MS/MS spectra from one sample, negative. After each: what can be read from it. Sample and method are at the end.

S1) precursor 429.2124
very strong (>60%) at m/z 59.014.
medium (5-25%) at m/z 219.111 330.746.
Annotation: The ion is C21H33O9-. A better scan would help confirm this. The spectrum may be mixed. Elutes at 683 s. Energy setting: 30.
Peak assignments: 59.014 C2H3O2-

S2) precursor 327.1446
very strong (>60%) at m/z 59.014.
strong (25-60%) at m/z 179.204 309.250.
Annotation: Ion formula probably C16H23O7-. The spectrum may be mixed. Elutes at 683 s. Energy setting: 30.
Peak assignments: 59.014 C2H3O2-

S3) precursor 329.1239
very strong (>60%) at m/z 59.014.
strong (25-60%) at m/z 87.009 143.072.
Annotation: Ion formula probably C15H21O8-. A better scan would help confirm this. The spectrum may be mixed. Elutes at 683 s. Energy setting: 30.
Peak assignments: 59.014 C2H3O2- | 87.009 C3H3O3- | 143.072 C7H11O3- (C8H10O5 lost)

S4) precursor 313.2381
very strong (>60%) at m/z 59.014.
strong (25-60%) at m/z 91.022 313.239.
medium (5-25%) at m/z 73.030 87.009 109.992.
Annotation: Ion formula probably C18H33O4-. The spectrum may be mixed. Elutes at 683 s. Energy setting: 30.
Peak assignments: 59.014 C2H3O2- | 73.030 C3H5O2- | 87.009 C3H3O3- | 313.239 C18H33O4- (precursor)

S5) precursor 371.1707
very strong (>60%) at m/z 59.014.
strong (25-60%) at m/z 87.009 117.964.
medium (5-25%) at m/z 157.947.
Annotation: Ion formula probably C18H27O8-. The spectrum may be mixed. Elutes at 684 s. Energy setting: 30.
Peak assignments: 59.014 C2H3O2- | 87.009 C3H3O3-

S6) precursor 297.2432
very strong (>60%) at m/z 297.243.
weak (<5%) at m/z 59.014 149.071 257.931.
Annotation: The ion is C18H33O3-. Elutes at 684 s. Energy setting: 30.

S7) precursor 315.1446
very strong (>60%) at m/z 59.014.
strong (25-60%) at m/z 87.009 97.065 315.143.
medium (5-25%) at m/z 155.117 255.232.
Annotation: Ion formula probably C15H23O7-. A better scan would help confirm this. Elutes at 684 s. Energy setting: 30.
Peak assignments: 59.014 C2H3O2- | 87.009 C3H3O3- | 97.065 C6H9O- | 315.143 C15H23O7- (precursor)

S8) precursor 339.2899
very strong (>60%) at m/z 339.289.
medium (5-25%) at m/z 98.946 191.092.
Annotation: Ion formula probably C21H39O3-. A better scan would help confirm this. The spectrum may be mixed. Elutes at 685 s. Energy setting: 30.

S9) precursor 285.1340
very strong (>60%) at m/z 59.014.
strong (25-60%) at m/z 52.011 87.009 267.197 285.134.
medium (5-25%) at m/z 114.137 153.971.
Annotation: Ion formula probably C14H21O6-. A better scan would help confirm this. The spectrum may be mixed. Elutes at 685 s. Energy setting: 30.
Peak assignments: 59.014 C2H3O2- | 87.009 C3H3O3- (C11H18O3 lost) | 285.134 C14H21O6- (precursor)

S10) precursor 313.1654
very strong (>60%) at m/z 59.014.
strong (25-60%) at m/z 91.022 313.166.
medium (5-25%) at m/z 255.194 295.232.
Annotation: Ion formula probably C16H25O6-. A better scan would help confirm this. The spectrum may be mixed. Elutes at 685 s. Energy setting: 30.
Peak assignments: 59.014 C2H3O2- | 313.166 C16H25O6- (precursor)

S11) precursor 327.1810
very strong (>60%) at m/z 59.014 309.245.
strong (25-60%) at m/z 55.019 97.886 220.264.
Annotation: Ion formula probably C17H27O6-. The spectrum may be mixed. Elutes at 685 s. Energy setting: 30.

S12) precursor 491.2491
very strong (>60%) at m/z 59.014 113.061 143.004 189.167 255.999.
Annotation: Ion formula probably C23H39O11-. A better scan would help confirm this. Much of the strong signal is not assigned to this ion. The spectrum may be mixed. Elutes at 685 s. Energy setting: 30.

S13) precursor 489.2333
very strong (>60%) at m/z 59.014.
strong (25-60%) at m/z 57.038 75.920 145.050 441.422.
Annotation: Ion formula probably C23H37O11-. The spectrum may be mixed. Elutes at 685 s. Energy setting: 30.
Peak assignments: 59.014 C2H3O2- | 145.050 C6H9O4-

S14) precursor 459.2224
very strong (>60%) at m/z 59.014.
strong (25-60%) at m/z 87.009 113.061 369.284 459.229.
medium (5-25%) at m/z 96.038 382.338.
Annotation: Ion formula probably C22H35O10-. A better scan would help confirm this. The spectrum may be mixed. Elutes at 685 s. Energy setting: 30.
Peak assignments: 59.014 C2H3O2- | 87.009 C3H3O3- | 113.061 C6H9O2- | 459.229 C22H35O10- (precursor)

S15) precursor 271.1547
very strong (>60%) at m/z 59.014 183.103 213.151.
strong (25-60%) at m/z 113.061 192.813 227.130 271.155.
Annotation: Ion formula probably C14H23O5-. A better scan would help confirm this. The spectrum may be mixed. Elutes at 685 s. Energy setting: 30.
Peak assignments: 59.014 C2H3O2- | 113.061 C6H9O2- (C8H14O3 lost) | 183.103 C10H15O3- (C4H8O2 lost) | 271.155 C14H23O5- (precursor)

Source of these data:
Organism: Caenorhabditis elegans
Mass spectrometer: Thermo Orbitrap ID-X Tribrid
Medium: NGM plates with OP50, 51 mM NaCl
Method: negative mode lipidomics, C18
Material: whole worms (day 1 adults)
Genotype: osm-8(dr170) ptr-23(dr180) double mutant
Time: day 1 adult
Sample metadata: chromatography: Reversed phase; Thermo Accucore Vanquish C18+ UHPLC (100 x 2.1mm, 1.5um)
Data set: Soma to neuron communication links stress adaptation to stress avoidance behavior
